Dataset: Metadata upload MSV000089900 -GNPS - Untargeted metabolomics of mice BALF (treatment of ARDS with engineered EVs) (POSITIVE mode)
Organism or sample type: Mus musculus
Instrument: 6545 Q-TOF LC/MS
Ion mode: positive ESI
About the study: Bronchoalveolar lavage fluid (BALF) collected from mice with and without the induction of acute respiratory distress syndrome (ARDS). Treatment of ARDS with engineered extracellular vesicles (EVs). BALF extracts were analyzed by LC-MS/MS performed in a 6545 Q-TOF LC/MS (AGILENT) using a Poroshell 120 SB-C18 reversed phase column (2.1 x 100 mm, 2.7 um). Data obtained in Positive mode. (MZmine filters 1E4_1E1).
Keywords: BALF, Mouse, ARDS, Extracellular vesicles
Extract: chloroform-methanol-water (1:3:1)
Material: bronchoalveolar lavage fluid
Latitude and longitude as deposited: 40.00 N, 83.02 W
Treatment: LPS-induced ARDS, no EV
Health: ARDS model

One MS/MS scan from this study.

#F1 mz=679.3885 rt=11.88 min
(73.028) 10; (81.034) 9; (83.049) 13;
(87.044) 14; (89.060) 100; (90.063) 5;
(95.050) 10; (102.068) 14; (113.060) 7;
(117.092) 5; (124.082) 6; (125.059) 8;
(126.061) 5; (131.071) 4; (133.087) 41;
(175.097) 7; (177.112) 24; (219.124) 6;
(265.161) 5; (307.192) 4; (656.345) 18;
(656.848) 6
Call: No confident match or formula.
